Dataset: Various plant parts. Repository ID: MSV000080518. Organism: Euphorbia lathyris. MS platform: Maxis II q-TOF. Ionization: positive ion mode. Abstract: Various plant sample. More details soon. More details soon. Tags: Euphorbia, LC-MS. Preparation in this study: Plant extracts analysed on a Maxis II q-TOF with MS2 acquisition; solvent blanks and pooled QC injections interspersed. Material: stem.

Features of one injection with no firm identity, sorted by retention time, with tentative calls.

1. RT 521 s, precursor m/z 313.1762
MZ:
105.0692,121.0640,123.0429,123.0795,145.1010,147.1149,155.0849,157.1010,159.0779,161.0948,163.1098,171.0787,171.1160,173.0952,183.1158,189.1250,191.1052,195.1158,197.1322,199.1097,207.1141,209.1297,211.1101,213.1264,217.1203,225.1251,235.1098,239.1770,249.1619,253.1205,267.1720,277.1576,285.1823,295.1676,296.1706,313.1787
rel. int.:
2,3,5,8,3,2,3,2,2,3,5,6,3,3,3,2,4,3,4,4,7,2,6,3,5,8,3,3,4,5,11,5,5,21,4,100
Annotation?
Losses from the precursor: H2O to 295.1676, CO to 285.1823, CH2O2 to 267.1720, CH2O2 + H2O to 249.1619. Ion formula probably C20H25O3+. A better scan would help confirm this. Estimated probability 0.71.

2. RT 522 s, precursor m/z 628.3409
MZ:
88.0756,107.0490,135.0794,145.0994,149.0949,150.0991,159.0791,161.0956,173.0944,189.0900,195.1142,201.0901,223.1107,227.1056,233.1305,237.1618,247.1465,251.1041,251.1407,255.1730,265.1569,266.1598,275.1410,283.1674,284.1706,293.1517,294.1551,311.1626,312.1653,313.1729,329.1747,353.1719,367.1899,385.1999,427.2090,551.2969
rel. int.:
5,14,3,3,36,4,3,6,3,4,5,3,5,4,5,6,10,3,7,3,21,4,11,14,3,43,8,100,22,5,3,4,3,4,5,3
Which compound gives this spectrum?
Fragments with one fitting formula: 88.0756 C4H10NO+. Formula candidates: C35H51NO7P+ (score 0.19, explains 100%). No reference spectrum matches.

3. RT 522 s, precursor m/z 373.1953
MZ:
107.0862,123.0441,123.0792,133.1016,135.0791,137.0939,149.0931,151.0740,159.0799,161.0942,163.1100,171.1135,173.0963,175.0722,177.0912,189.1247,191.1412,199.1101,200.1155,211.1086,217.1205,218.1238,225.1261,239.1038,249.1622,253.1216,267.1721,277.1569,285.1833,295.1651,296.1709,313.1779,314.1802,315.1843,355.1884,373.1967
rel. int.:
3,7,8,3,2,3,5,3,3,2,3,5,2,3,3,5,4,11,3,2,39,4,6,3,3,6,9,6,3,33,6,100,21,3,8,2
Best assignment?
Ion formula probably C22H29O5+. Estimated probability 0.55.

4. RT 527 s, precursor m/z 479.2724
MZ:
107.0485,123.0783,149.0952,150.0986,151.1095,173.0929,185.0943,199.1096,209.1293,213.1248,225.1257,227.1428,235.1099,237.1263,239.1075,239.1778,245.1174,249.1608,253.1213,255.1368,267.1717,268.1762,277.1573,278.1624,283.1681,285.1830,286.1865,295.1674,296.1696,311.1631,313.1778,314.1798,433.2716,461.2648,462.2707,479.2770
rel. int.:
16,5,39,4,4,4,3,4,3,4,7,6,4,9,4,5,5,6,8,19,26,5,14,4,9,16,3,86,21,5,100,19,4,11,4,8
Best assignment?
Losses from the precursor: H2O to 461.2648. Formula candidates: C25H39N2O7+ (score 0.18, explains 100%). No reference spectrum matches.

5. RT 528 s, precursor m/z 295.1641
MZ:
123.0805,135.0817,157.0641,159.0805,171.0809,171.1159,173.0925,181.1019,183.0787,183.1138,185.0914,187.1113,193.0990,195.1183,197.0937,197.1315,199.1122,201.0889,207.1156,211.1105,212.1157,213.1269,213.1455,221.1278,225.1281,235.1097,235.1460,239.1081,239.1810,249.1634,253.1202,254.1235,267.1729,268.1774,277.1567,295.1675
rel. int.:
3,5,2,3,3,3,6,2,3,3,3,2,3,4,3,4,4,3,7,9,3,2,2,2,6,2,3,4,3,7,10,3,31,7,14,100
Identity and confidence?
Formula candidates: C15H23N2O4+ (score 0.83, explains 63%). The first would be C15H22N2O4 as [M+H]+. If C15H23N2O4+: peaks explained: 277.1567 C15H21N2O3+, 267.1729 C14H23N2O3+, 253.1202 C12H17N2O4+, 199.1122 C14H15O+, 173.0925 C7H13N2O3+, 135.0817 C9H11O+. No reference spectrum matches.

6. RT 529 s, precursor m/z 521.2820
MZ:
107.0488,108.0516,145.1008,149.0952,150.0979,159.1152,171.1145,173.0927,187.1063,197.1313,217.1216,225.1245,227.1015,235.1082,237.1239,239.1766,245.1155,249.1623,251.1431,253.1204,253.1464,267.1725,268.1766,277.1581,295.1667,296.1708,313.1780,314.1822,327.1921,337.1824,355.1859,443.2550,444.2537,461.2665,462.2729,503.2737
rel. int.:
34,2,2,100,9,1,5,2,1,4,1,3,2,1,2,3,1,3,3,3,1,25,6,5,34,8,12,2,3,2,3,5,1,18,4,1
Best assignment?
Formula candidates: C27H41N2O8+ (score 0.12, explains 100%). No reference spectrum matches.

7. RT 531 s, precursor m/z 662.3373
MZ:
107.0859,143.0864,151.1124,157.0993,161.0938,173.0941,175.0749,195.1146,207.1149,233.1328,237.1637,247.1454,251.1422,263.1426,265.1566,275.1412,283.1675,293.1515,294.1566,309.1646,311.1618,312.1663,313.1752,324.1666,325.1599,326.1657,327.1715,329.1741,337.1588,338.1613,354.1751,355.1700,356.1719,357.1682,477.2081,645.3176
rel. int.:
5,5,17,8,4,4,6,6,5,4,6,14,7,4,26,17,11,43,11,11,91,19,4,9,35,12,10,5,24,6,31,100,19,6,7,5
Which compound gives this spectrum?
Formula candidates: C31H52NO14+ (score 0.24, explains 100%). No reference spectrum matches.

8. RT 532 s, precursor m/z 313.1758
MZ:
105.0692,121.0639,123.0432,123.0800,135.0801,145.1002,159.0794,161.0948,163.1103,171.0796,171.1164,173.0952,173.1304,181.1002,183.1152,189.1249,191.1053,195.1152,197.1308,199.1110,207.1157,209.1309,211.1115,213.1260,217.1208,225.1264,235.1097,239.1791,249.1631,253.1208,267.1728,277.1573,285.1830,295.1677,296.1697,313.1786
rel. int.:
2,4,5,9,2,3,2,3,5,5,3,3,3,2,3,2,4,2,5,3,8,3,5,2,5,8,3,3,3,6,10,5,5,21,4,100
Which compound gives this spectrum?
Losses from the precursor: CO to 285.1830. Ion formula probably C20H25O3+. A better scan would help confirm this. Estimated probability 0.75.

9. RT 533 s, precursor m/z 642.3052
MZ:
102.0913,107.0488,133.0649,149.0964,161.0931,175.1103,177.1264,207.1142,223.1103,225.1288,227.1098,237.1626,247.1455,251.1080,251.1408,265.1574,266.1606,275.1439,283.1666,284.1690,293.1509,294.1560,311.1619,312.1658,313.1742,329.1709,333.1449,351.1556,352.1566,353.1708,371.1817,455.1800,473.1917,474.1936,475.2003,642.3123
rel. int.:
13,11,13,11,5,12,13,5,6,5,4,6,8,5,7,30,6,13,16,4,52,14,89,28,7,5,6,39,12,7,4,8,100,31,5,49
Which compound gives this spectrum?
Formula candidates: C38H44NO8+ (score 0.13, explains 100%). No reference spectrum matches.

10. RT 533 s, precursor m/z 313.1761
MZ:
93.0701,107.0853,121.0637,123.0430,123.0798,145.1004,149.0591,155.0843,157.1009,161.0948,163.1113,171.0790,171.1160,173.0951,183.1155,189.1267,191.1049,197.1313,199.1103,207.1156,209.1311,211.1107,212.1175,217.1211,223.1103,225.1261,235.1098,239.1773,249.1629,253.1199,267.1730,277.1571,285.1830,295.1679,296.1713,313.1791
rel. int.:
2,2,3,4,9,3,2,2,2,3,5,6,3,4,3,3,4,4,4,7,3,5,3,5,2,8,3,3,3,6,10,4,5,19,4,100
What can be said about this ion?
Losses from the precursor: CO to 285.1830, 2 H2O to 277.1571, C2H2O3 to 239.1773. Ion formula probably C20H25O3+. A better scan would help confirm this. Estimated probability 0.68.

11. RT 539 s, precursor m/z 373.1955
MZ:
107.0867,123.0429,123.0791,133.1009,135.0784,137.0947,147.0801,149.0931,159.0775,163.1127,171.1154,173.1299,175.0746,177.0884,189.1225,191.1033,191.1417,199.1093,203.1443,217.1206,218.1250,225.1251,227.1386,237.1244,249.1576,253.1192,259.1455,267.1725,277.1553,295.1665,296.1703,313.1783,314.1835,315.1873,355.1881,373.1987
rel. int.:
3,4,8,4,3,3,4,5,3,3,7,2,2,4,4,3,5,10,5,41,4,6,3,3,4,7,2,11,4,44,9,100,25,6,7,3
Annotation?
Ion formula probably C22H29O5+. Estimated probability 0.55.

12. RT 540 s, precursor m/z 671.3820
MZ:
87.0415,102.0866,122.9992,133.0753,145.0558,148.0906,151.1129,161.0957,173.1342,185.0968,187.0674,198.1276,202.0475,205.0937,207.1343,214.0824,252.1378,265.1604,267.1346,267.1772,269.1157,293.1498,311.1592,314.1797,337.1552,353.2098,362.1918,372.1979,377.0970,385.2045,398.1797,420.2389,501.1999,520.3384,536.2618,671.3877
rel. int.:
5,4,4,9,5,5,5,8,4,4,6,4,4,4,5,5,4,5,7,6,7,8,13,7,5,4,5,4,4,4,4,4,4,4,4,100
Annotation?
Ion formula probably C37H55N2O9+. This ion alone may not settle the call. Estimated probability 0.68.

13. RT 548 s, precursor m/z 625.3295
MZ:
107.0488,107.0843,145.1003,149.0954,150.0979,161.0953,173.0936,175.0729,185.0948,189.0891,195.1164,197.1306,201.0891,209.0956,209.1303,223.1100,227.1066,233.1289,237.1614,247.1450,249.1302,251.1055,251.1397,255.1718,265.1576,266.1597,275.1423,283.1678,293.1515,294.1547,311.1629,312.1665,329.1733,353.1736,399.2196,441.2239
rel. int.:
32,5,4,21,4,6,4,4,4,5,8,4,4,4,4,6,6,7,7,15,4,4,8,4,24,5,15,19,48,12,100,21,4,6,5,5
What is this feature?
Assigned ions: 311.1629 C20H23O3+, 293.1515 C20H21O2+, 107.0488 C7H7O+. Likely formula C36H48O9 ([M+H]+, ion C36H49O9+). Estimated probability 0.77.

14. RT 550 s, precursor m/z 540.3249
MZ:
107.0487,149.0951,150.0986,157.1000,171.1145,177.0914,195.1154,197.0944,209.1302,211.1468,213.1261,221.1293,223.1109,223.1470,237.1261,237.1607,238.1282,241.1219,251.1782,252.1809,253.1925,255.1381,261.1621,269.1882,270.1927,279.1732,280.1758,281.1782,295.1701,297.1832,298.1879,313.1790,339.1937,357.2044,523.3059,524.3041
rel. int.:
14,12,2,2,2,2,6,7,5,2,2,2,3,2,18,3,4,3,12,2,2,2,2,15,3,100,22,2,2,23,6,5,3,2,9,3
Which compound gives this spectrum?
Formula candidates: C25H51NO9P+ (score 0.11, explains 100%). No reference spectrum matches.

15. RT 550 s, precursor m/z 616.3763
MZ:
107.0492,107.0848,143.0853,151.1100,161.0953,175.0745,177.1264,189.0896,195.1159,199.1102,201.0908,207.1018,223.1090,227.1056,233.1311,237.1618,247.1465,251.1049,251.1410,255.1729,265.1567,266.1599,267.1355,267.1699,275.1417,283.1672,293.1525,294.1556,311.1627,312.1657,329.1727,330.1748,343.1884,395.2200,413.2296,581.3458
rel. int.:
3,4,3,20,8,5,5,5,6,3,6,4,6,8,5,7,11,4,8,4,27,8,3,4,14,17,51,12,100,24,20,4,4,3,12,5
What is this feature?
Formula candidates: C35H55NO6P+ (score 0.30, explains 100%). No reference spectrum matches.

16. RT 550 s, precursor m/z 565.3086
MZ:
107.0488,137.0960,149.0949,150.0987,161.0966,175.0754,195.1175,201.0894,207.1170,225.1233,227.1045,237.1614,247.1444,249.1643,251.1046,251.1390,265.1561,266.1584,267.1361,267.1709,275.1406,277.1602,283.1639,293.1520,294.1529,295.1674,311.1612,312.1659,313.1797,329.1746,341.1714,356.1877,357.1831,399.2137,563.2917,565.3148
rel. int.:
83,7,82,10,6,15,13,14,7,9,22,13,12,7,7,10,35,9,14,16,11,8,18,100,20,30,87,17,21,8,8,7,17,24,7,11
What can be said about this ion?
Ion formula probably C34H45O7+. A better scan would help confirm this. Estimated probability 0.75.
